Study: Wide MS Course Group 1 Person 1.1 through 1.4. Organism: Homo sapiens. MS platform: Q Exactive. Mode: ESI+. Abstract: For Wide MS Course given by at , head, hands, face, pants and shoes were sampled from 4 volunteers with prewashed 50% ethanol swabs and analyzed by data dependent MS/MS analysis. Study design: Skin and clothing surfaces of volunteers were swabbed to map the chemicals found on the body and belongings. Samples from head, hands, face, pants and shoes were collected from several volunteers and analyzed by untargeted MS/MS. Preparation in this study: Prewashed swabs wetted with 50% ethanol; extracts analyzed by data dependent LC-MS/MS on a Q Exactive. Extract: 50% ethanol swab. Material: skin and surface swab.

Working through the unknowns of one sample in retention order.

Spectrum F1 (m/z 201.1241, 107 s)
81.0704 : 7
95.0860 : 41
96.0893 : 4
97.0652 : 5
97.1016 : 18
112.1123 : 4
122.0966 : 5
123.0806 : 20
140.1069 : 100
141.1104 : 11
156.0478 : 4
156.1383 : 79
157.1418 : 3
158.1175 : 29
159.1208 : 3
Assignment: Ion formula probably C9H17N2O3+. Possibly formed in the source. Estimated probability 0.78.
Fragment ions: m/z 158.1175 C8H16NO2+ loss of HNCO; m/z 140.1069 C8H14NO+ loss of CH3NO2; m/z 123.0806 C8H11O+ loss of CH6N2O2; m/z 122.0966 C8H12N+ loss of CH5NO3; m/z 112.1123 C7H14N+ loss of C2H3NO3; m/z 97.1016 C7H13+ loss of C2H4N2O3; m/z 97.0652 C6H9O+ loss of C3H8N2O2; m/z 95.0860 C7H11+ loss of C2H6N2O3; m/z 81.0704 C6H9+ loss of C3H8N2O3

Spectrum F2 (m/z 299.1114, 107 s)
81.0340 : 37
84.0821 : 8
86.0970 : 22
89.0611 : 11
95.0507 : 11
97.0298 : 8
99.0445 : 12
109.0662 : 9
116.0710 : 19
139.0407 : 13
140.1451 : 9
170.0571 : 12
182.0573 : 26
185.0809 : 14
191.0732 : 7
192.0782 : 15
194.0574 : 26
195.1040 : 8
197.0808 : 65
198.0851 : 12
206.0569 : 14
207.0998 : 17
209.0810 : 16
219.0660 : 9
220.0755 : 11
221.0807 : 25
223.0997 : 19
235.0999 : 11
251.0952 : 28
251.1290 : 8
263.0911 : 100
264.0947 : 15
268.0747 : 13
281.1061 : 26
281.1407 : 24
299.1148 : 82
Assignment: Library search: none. No confident formula. Mass differences fit 2 H2O to 263.0911. Low-mass fragments fit 116.0710 C5H10NO2+, 99.0445 C5H7O2+, 86.0970 C5H12N+, 81.0340 C5H5O+.

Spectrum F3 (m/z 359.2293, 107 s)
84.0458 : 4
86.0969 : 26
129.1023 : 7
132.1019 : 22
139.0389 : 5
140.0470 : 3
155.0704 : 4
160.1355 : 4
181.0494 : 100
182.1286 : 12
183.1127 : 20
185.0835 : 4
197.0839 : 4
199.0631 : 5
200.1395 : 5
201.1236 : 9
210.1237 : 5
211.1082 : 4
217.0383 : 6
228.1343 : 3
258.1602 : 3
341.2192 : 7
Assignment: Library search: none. No confident formula. Low-mass fragments fit 132.1019 C6H14NO2+, 129.1023 C6H13N2O+, 86.0969 C5H12N+.
